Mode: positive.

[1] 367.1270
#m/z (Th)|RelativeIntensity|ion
322.1253|0.11|
321.1210|1.00|C19H17N2O3+ (CH2O2 lost)
315.0177|0.05|
300.8495|0.05|
277.0982|0.22|C17H13N2O2+ (C3H6O3 lost)
275.1530|0.05|
257.1192|0.06|
251.0756|0.19|
234.1314|0.05|
233.0705|0.19|C15H9N2O+ (C5H10O4 lost)
221.1285|0.04|
219.1561|0.04|
215.0137|0.05|
207.0543|0.14|C13H7N2O+ (C7H12O4 lost)
153.0664|0.04|C7H9N2O2+
136.0404|0.06|
135.0392|0.05|C3H7N2O4+
128.0668|0.05|
ID: Ion formula probably C20H19N2O5+. This scan alone may not settle the call. tR 2.1 min.

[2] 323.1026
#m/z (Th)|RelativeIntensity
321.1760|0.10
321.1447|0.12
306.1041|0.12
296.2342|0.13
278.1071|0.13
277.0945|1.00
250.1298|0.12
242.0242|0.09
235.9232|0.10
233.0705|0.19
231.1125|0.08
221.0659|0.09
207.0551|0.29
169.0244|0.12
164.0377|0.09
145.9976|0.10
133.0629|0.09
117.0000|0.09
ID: Ion formula probably C18H15N2O4+. This scan alone may not settle the call. tR 1.8 min.

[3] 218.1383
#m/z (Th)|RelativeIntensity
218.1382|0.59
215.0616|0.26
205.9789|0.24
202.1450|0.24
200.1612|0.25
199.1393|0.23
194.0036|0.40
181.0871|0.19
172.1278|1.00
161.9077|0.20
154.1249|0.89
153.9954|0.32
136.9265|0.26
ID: Ion formula C10H20NO4+; adduct and structure open. tR 1.9 min.

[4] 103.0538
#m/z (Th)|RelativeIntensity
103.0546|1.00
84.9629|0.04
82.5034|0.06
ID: Ion formula probably C8H7+. Possibly formed in the source. tR 0.7 min.

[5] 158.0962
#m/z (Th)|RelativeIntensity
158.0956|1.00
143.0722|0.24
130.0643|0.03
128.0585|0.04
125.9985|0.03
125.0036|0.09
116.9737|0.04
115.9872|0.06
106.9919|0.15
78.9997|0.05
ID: Ion formula C11H12N+; adduct and structure open. This scan alone may not settle the call. tR 2.1 min.

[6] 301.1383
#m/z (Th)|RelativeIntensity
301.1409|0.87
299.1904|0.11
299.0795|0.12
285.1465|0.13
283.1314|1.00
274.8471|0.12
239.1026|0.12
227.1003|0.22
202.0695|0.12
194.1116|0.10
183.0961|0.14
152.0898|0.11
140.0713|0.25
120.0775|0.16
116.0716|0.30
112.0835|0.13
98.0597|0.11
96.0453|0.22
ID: Neutral losses: C8H13NO5 to 98.0597. Fragments with one fitting formula: 140.0713 C7H10NO2+. tR 0.6 min.

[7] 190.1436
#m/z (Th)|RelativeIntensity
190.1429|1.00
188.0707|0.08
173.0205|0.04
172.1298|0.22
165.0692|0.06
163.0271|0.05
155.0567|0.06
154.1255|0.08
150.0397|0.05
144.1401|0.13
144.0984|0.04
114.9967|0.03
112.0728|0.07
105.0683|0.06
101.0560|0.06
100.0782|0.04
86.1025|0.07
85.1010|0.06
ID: Ion formula C9H20NO3+; adduct and structure open. tR 0.5 min.

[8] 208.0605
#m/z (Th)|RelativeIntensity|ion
208.0593|1.00|C10H10NO4+ precursor
199.0708|0.04|
179.0843|0.04|
168.0705|0.08|
163.0573|0.13|
162.0536|0.91|C9H8NO2+ (CH2O2 lost)
144.0385|0.07|
116.0508|0.06|
109.0999|0.05|
87.0439|0.04|C4H7O2+ (C6H3NO2 lost)
ID: C10H10NO4+; most likely C10H9NO4 as [M+H]+. No structure assigned. This scan alone may not settle the call. tR 2.0 min.
Candidates for C10H9NO4 [M+H]+, with the chance of each: 0.12 2-(7-hydroxy-2-oxo-1,3-dihydroindol-3-yl)acetic acid, O=C(O)CC1C(=O)Nc2c(O)cccc21; 0.04 2-(6-hydroxy-2-oxo-1,3-dihydroindol-3-yl)acetic acid, O=C(O)CC1C(=O)Nc2cc(O)ccc21; 0.03 2-(5-hydroxy-2-oxo-1,3-dihydroindol-3-yl)acetic acid, O=C(O)CC1C(=O)Nc2ccc(O)cc21 (in silico); 0.81 none of these

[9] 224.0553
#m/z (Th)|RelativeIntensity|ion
206.0914|0.08|
206.0433|0.11|C10H8NO4+ (H2O lost)
203.0807|0.04|
201.8662|0.04|
195.0258|0.05|
188.1221|0.04|
185.0798|0.06|
178.0866|0.08|
178.0475|0.08|
164.0315|0.08|
163.0591|0.16|
162.0547|1.00|C9H8NO2+ (CH2O3 lost)
162.0315|0.05|
152.0434|0.04|
134.0589|0.05|C8H8NO+ (C2H2O4 lost)
132.0413|0.07|
122.0618|0.04|
116.0469|0.06|
ID: C10H10NO5+; most likely C10H9NO5 as [M+H]+. No structure assigned. tR 0.6 min.
Candidates for C10H9NO5 [M+H]+, with the chance of each: 0.06 3,6,7-trihydroxy-4H-isoquinoline-3-carboxylic acid, O=C(O)C1(O)Cc2cc(O)c(O)cc2C=N1; 0.04 O=C(O)CC12OC1(O)Nc1cccc(O)c12 (in silico); 0.90 none of these

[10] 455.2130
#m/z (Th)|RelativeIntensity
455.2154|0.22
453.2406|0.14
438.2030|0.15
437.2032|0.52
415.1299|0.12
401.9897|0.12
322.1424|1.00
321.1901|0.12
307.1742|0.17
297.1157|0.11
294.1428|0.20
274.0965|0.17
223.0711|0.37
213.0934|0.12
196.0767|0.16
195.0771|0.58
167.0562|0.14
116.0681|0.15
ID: Neutral losses: H2O to 437.2032. tR 2.1 min.

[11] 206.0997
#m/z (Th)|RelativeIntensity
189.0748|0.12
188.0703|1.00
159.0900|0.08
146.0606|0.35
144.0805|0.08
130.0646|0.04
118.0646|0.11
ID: Fragments with one fitting formula: 144.0805 C10H10N+, 118.0646 C8H8N+. tR 1.4 min.

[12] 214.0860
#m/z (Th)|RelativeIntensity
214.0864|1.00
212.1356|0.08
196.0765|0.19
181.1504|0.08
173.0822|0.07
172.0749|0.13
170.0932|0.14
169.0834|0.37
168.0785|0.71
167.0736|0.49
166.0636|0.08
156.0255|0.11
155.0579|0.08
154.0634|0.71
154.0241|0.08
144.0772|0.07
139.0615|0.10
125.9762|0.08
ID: Ion formula C13H12NO2+; adduct and structure open. This scan alone may not settle the call. tR 2.2 min.

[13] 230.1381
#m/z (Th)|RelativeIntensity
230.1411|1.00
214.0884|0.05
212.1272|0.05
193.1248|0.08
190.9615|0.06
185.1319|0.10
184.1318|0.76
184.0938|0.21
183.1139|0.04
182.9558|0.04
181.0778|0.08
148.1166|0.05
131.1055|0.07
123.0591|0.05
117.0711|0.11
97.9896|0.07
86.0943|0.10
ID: Neutral losses: CH2O2 to 184.1318. Ranked ion formulas (unconfirmed): C11H20NO4+, score 0.68. The first would be C11H19NO4 as [M+H]+. Under C11H20NO4+: main product ions: 212.1272 C11H18NO3+, 184.1318 C10H18NO2+, 131.1055 C7H15O2+. tR 1.3 min.

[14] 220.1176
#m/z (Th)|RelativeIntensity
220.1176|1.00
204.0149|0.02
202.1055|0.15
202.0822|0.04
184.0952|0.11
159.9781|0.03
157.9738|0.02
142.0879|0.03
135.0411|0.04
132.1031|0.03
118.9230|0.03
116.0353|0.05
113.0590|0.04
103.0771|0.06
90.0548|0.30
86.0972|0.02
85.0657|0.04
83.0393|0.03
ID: Ion formula C9H18NO5+; adduct and structure open. This scan alone may not settle the call. tR 0.8 min.

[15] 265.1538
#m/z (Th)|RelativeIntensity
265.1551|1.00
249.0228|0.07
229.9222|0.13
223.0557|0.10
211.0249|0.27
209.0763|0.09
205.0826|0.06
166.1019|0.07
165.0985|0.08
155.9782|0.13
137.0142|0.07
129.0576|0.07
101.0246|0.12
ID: Ion formula probably C14H21N2O3+. This scan alone may not settle the call. tR 1.4 min.

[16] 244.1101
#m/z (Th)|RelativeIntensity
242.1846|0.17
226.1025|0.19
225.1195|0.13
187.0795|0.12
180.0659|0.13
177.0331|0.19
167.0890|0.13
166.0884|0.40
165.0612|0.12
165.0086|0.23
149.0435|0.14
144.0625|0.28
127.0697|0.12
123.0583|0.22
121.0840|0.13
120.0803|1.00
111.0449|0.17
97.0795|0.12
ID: Fragments with one fitting formula: 120.0803 C8H10N+. Ranked ion formulas (unconfirmed): C10H18N3O2S+, score 0.17. tR 0.7 min.

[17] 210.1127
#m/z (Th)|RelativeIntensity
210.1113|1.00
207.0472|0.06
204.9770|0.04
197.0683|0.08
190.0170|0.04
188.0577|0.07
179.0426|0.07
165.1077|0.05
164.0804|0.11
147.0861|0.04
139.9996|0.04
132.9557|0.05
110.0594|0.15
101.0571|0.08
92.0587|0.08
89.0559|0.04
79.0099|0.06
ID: Ion formula probably C11H16NO3+. tR 0.8 min.

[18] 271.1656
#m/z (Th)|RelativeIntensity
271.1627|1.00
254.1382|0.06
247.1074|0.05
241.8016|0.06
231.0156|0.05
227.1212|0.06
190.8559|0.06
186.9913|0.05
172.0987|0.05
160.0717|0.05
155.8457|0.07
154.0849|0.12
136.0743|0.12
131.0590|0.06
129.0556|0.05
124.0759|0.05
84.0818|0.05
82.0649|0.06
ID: Neutral losses: NH3 to 254.1382. Fragments with one fitting formula: 124.0759 C7H10NO+, 82.0649 C5H8N+. tR 2.1 min.

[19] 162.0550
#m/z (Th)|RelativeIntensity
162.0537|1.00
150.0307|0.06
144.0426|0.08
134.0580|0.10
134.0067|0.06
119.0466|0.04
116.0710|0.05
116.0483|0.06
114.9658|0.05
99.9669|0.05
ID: C9H8NO2+; most likely C9H7NO2 as [M+H]+. No structure assigned. tR 0.6 min.

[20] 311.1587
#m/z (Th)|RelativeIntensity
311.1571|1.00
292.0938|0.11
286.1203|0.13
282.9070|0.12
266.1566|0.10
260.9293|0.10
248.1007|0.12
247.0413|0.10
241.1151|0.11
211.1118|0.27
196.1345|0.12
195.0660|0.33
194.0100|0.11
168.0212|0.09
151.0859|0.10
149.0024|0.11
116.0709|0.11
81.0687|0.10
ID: Fragments with one fitting formula: 116.0709 C5H10NO2+. tR 1.8 min.

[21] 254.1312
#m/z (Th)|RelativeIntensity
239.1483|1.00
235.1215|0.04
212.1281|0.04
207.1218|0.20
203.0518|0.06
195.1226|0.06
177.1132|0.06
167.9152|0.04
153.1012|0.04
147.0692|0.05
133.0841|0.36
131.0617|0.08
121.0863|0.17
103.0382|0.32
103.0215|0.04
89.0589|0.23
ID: Unknown. tR 1.8 min.

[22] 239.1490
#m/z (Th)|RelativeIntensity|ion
239.1477|0.58|C10H23O6+ precursor
232.9496|0.06|
221.1218|0.11|
216.1454|0.13|
206.0627|0.12|
195.1222|0.07|C8H19O5+ (C2H4O lost)
192.0996|0.33|
177.1110|0.08|C8H17O4+ (C2H6O2 lost)
176.1080|0.11|
164.1015|0.07|
152.1024|0.08|
151.0894|0.07|
139.0862|0.10|
134.0895|0.10|
133.0854|0.49|C6H13O3+ (C4H10O3 lost)
130.0916|0.13|
89.0593|1.00|C4H9O2+ (C6H14O4 lost)
84.9342|0.10|
ID: Tentatively pentaethylene glycol, OCCOCCOCCOCCOCCO (C10H22O6, [M+H]+). tR 1.8 min.
Candidates for C10H22O6 [M+H]+, with the chance of each: 0.56 pentaethylene glycol, OCCOCCOCCOCCOCCO; 0.44 none of these

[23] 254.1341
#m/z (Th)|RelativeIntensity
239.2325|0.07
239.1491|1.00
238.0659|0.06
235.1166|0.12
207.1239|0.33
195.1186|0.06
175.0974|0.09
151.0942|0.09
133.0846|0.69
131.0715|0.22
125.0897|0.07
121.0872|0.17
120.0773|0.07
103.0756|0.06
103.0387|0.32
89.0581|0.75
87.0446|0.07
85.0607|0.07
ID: Fragments with one fitting formula: 103.0387 C4H7O3+, 87.0446 C4H7O2+. tR 1.8 min.

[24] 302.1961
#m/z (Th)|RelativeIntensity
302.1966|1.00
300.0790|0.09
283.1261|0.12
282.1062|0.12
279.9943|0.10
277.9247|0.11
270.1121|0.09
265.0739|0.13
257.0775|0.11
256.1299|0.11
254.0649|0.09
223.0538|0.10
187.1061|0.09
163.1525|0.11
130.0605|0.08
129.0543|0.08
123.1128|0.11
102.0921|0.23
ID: Ion formula probably C15H28NO5+. tR 1.5 min.

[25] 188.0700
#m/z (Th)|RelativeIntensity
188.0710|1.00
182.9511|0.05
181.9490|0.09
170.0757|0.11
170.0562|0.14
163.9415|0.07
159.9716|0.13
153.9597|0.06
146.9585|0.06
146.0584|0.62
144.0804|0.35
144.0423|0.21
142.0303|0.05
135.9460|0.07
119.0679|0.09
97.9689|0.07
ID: Ion formula C11H10NO2+; adduct and structure open. tR 1.4 min.

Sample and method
Organism: Homo sapiens
Instrument: maXis
Study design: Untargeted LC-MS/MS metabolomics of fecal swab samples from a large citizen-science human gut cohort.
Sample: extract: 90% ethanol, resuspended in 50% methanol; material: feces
Study: AmericanGut3K dataset
